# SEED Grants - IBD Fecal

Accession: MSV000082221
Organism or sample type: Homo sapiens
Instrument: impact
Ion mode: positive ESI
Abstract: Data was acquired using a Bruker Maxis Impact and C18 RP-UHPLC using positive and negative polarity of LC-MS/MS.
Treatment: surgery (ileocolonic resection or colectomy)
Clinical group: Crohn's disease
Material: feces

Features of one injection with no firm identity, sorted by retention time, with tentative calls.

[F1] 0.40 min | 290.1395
tall (> 50 %) | 272.1285 [C16H18NO3+ loss of H2O]
medium (10–50 %) | 213.0788 / 228.0987 / 273.1323
short (≤ 10 %) | 126.0569 / 136.0700 / 184.0789 / 211.0775 / 254.1179 [C16H16NO2+ loss of 2 H2O] / 255.1226 / 270.1135 / 290.1381 [precursor]
Assignment: Tentative composition C16H20NO4+. Confidence 0.78.

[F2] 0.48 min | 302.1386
tall (> 50 %) | 227.0935 / 284.1289 [C17H18NO3+ loss of H2O] / 286.1438
medium (10–50 %) | 228.1001 [C14H14NO2+ loss of C3H6O2] / 242.1171 [C15H16NO2+ loss of C2H4O2] / 268.1344 / 285.1326 / 302.1391 [precursor]
short (≤ 10 %) | 145.0890 / 153.0707 / 160.0764 [C10H10NO+ loss of C7H10O3] / 161.0607 [C10H9O2+ loss of C7H11NO2] / 173.0617 / 181.0679 / 185.0584 [C12H9O2+ loss of C5H11NO2] / 188.0714 [C11H10NO2+ loss of C6H10O2] / 189.0774 / 198.0908 / 199.0764 [C13H11O2+ loss of C4H9NO2] / 201.0904 / 211.0746 [C14H11O2+ loss of C3H9NO2] / 212.0732 / 224.1066 / 226.0849 / 229.0994 / 238.0846 / 240.1003 [C15H14NO2+ loss of C2H6O2] / 241.1078 / 243.1230 / 253.0834 / 253.1096 / 256.0969 / 256.1357 / 266.1168 / 269.1371 / 287.1472
Assignment: Likely Oxymorphone, CN1CCC23c4c5ccc(O)c4OC2C(=O)CCC3(O)C1C5 or a close isomer (C17H19NO4, [M+H]+). Confidence 0.79.
Structure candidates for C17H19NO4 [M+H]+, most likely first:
- Oxymorphone, CN1CCC23c4c5ccc(O)c4OC2C(=O)CCC3(O)C1C5 0.30
- CN1CC2Cc3ccc(O)c4c3C3(C1)C(O4)C(=O)CCC23O 0.10
- CN1CCC23c4c5ccc(O)c4OC2C(=O)CCC3C1C5O 0.08
- CN1CCC23c4c5ccc(O)c4CC1C2(O)CCC(=O)C3O5 0.07
- something else 0.45

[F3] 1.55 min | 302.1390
tall (> 50 %) | 227.0938 / 284.1284 [C17H18NO3+ loss of H2O]
medium (10–50 %) | 187.0760 [C12H11O2+ loss of C5H9NO2] / 199.0757 [C13H11O2+ loss of C4H9NO2] / 228.0985 / 229.0848 [C14H13O3+ loss of C3H7NO] / 242.1167 [C15H16NO2+ loss of C2H4O2] / 285.1305 / 286.1455 / 302.1387 [precursor]
short (≤ 10 %) | 137.0598 / 175.0765 [C11H11O2+ loss of C6H9NO2] / 181.0670 / 188.0790 / 196.0725 / 197.0591 [C13H9O2+ loss of C4H11NO2] / 198.0637 / 198.0917 [C13H12NO+ loss of C4H8O3] / 201.0752 / 212.0720 [C13H10NO2+ loss of C4H10O2] / 213.0936 / 214.0861 [C13H12NO2+ loss of C4H8O2] / 225.0883 / 226.0867 [C14H12NO2+ loss of C3H8O2] / 230.0916 / 241.0881 / 266.1185 [C17H16NO2+ loss of 2 H2O] / 267.1020 [C17H15O3+ loss of H2O + NH3]
Assignment: Likely formula C17H19NO4 ([M+H]+, ion C17H20NO4+). Confidence 0.84.
Structure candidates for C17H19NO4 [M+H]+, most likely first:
- Noroxycodone, COc1ccc2c3c1OC1C(=O)CCC4(O)C(C2)NCCC314 0.30
- COc1ccc2c3c1OC1C(=O)CCC4(O)C(C)NC2CC314 0.09
- COc1ccc2c3c1OC1C(=O)CCC4C(NCCC314)C2O 0.09
- COc1ccc2c3c1OC1CCC(=O)C4(O)C(C2)NCCC314 0.08
- CN1CCC23c4c5ccc(O)c4CC1C2(O)CCC(=O)C3O5 0.05
- something else 0.39

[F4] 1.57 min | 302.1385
tall (> 50 %) | 187.0751 [C12H11O2+ loss of C5H9NO2] / 227.0936 / 284.1276 [C17H18NO3+ loss of H2O]
medium (10–50 %) | 197.0588 [C13H9O2+ loss of C4H11NO2] / 228.0982 / 229.0871 [C14H13O3+ loss of C3H7NO] / 242.1169 [C15H16NO2+ loss of C2H4O2] / 285.1295
short (≤ 10 %) | 137.0600 / 159.0804 [C11H11O+ loss of C6H9NO3] / 175.0776 / 176.0763 / 181.0668 / 188.0757 / 189.0892 [C12H13O2+ loss of C5H7NO2] / 198.0908 [C13H12NO+ loss of C4H8O3] / 199.0741 [C13H11O2+ loss of C4H9NO2] / 199.0977 / 201.0908 / 210.0879 / 212.0737 / 213.0901 / 214.0862 / 214.1239 / 225.0904 / 226.0845 [C14H12NO2+ loss of C3H8O2] / 230.0904 / 238.0859 / 241.0845 [C15H13O3+ loss of C2H7NO] / 243.1213 / 256.0945 [C15H14NO3+ loss of C2H6O] / 256.1324 / 266.1155 / 269.1046 / 286.1400 / 302.1390 [precursor]
Assignment: Likely formula C17H19NO4 ([M+H]+, ion C17H20NO4+). Confidence 0.84.
Structure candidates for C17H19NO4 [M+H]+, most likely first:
- Noroxycodone, COc1ccc2c3c1OC1C(=O)CCC4(O)C(C2)NCCC314 0.30
- COc1ccc2c3c1OC1C(=O)CCC4(O)C(C)NC2CC314 0.09
- COc1ccc2c3c1OC1C(=O)CCC4C(NCCC314)C2O 0.09
- COc1ccc2c3c1OC1CCC(=O)C4(O)C(C2)NCCC314 0.08
- CN1CCC23c4c5ccc(O)c4CC1C2(O)CCC(=O)C3O5 0.05
- something else 0.39

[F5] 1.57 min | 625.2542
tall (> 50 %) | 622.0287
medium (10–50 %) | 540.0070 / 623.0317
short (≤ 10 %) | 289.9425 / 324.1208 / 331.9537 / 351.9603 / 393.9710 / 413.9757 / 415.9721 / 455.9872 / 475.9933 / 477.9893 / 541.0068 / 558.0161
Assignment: Tentative composition C36H37N2O8+. Much of the strong signal is not assigned to this ion.

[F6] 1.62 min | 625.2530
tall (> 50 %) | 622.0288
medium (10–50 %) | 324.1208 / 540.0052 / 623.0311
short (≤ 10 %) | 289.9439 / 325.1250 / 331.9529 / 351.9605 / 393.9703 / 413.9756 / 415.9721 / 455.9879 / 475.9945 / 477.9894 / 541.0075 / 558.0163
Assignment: Tentative composition C36H37N2O8+. Much of the strong signal is not assigned to this ion.

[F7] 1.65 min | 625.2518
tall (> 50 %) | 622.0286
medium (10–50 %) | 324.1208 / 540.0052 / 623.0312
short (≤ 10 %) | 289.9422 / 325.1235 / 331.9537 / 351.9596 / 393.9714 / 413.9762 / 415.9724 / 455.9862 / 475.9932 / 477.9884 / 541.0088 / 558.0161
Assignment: Tentative composition C36H37N2O8+. Much of the strong signal is not assigned to this ion.

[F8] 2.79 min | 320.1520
tall (> 50 %) | 182.1179 [C10H16NO2+ loss of C7H6O3]
medium (10–50 %) | 121.0280 [C7H5O2+ loss of C10H17NO3] / 150.0907 [C9H12NO+ loss of C8H10O4] / 320.1531
short (≤ 10 %) | 82.0654 [C5H8N+] / 91.0556 / 119.0477 [C8H7O+] / 122.0965 [C8H12N+ loss of C9H10O5] / 183.1200
Assignment: Tentatively COC(=O)C1C(OC(=O)c2cccc(O)c2)CC2CCC1N2C or a related isomer (C17H21NO5, [M+H]+). Confidence 0.51.
Structure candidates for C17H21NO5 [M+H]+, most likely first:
- COC(=O)C1C(OC(=O)c2cccc(O)c2)CC2CCC1N2C 0.33
- COC(=O)C1C(OC(=O)c2ccc(O)cc2)CC2CCC1N2C 0.26
- something else 0.41

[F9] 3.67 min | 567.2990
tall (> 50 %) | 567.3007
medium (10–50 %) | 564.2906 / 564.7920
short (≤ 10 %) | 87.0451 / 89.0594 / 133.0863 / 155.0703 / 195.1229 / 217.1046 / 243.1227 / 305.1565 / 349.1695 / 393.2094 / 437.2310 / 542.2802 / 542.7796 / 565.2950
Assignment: No confident match or formula.

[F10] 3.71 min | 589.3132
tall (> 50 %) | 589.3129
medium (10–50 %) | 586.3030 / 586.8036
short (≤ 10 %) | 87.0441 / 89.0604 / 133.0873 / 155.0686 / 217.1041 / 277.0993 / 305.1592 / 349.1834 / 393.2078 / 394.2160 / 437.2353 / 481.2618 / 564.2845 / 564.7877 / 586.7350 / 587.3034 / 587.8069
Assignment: Unknown.

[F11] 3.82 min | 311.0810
tall (> 50 %) | 156.0768 [C6H10N3O2+ (piece *Nc1cc(OC)nc(OC)n1)]
medium (10–50 %) | 108.0449 [C6H6NO+] / 156.0113 [C6H6NO2S+ (piece *S(=O)(=O)c1ccc(N)cc1)] / 245.1024 [C12H13N4O2+ loss of H2O2S] / 311.0807 [precursor]
short (≤ 10 %) | 80.0510 / 92.0499 [C6H6N+ (piece *c1ccc(N)cc1)] / 93.0550 / 99.0546 / 109.0483 / 110.0622 / 127.0507 [C5H7N2O2+ loss of C7H8N2O2S] / 141.0538 [C7H9O3+ loss of C5H6N4OS] / 154.0604 [C6H8N3O2+ (piece *Nc1cc(OC)nc(OC)n1)] / 155.0676 / 157.0130 / 157.0488 / 157.0783 / 158.0070 / 173.0592 / 218.0219 [C6H8N3O4S+ (piece *S(=O)(=O)Nc1cc(OC)nc(OC)n1)] / 230.0798 / 236.0341 / 246.1047
Assignment: [M+H]+ of C12H14N4O4S, probably Sulfadimethoxine, COc1cc(NS(=O)(=O)c2ccc(N)cc2)nc(OC)n1. Confidence 0.79.
Structure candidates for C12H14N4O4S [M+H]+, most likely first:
- Sulfadimethoxine, COc1cc(NS(=O)(=O)c2ccc(N)cc2)nc(OC)n1 0.79
- sulphamoprine, COc1cc(OC)nc(NS(=O)(=O)c2ccc(N)cc2)n1 0.09
- Sulfadoxine, COc1ncnc(NS(=O)(=O)c2ccc(N)cc2)c1OC 0.05
- something else 0.07

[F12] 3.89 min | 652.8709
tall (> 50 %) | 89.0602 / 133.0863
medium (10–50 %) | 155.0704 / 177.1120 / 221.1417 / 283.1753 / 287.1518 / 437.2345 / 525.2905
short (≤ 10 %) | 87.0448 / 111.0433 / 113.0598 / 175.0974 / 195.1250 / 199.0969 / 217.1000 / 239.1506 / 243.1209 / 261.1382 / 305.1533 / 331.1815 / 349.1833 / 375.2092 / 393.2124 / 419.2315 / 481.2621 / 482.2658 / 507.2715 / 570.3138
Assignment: No annotation.

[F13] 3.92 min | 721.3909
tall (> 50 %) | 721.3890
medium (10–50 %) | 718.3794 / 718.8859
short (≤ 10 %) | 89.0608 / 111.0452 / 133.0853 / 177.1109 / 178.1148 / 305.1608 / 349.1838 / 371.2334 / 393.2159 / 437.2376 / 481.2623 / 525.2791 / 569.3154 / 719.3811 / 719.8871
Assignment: Not annotated.

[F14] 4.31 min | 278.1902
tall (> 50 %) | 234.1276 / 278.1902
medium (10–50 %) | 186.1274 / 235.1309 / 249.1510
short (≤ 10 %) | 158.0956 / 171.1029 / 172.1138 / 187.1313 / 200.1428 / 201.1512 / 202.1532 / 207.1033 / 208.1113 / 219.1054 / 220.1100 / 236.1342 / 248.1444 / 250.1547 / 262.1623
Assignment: Candidate ion formulas, none certain: C20H24N+ 0.96. If right, neutral C20H23N, [M+H]+. Under C20H24N+: fragment formulas: 248.1444 C18H18N+, 234.1276 C17H16N+, 200.1428 C14H18N+, 186.1274 C13H16N+.

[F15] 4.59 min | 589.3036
tall (> 50 %) | 464.2189 / 465.2231 [C28H33O6+ loss of C5H8N4] / 466.2335
medium (10–50 %) | 299.1411 [C22H19O+] / 346.1912 [C22H24N3O+] / 348.2057 [C22H26N3O+] / 392.1989 / 405.2012 [C21H29N2O6+ loss of C12H12N2] / 406.2128 / 421.2371 / 447.2192 / 467.2360 / 589.3052 [precursor]
short (≤ 10 %) | 289.1557 / 300.1464 / 333.1822 / 343.1671 / 344.1715 / 347.1940 / 349.2109 / 393.2031 / 407.2134 / 422.2395 / 448.2235 / 462.2030 / 468.2422 / 558.0190 / 571.2888 [C33H39N4O5+ loss of H2O] / 572.3098
Assignment: Likely formula C33H40N4O6 ([M+H]+, ion C33H41N4O6+). Confidence 0.87.
Structure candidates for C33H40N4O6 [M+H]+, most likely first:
- CC=C1C(=CC2=NC(=Cc3[nH]c(CC4NC(=O)C(CC)=C4C)c(C)c3CCC(=O)O)C(CCC(=O)O)=C2C)NC(=O)C1C (in silico) 0.13
- something else 0.87

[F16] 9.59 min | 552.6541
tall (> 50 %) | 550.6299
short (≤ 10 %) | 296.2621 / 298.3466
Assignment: Likely inorganic or metal-containing ion. A better scan would help confirm this. Confidence 0.78.
